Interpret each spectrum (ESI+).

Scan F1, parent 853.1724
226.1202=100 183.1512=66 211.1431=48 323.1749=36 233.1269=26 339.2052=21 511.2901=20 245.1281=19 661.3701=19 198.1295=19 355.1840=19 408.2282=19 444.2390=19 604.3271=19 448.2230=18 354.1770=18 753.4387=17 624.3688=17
No annotation. Retention 302 s.

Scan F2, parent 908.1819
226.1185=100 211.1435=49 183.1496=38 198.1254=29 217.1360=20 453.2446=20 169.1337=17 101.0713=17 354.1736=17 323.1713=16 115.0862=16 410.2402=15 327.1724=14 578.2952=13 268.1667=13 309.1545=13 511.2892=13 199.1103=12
Small ions: 169.1337 C9H17N2O+, 115.0862 C5H11N2O+, 101.0713 C4H9N2O+. Retention 305 s.

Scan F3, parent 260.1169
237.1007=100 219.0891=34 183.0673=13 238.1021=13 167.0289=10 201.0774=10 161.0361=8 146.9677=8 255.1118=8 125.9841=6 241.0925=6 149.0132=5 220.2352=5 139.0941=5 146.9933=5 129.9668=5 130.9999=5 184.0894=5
Likely metal adduct ion. Estimated probability 0.73. Retention 310 s.

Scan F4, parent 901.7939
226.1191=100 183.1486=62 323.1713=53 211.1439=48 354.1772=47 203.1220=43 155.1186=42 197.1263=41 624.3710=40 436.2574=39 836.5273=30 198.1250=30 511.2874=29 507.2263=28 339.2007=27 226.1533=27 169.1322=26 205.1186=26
Small ions: 155.1186 C8H15N2O+. Retention 313 s.

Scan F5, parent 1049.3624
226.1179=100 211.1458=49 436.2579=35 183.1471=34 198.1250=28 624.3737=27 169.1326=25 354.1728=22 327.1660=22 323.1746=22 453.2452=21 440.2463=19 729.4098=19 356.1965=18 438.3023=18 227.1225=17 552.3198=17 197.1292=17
No confident match or formula. Retention 319 s.

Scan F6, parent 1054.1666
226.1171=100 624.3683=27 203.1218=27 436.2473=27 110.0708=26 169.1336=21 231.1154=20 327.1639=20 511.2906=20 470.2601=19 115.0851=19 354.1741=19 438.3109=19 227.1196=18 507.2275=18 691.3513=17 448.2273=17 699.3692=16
Small ions: 169.1336 C9H17N2O+, 110.0708 C5H8N3+. Retention 323 s.

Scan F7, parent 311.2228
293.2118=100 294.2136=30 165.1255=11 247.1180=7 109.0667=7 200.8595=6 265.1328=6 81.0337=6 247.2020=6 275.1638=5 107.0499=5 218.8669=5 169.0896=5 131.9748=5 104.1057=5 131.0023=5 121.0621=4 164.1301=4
Best ion formula, uncertain: C18H31O4+. This scan alone may not settle the call. Estimated probability 0.88. Retention 379 s.
Peaks:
  m/z 81.0337 C5H5O+
  m/z 107.0499 C7H7O+
  m/z 293.2118 C18H29O3+

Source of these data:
Organism: Homo sapiens
Acquired on: maXis
Study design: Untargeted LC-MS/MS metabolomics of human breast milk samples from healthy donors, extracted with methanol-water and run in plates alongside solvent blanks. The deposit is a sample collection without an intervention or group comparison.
Extract: methanol-water (4:1)
Material: breast milk
Clinical group: healthy
Method: positive ESI, C18 RP-UPLC, maXis Impact, 10 uL injection
Keywords: breast milk, GNPS, SEED CMI
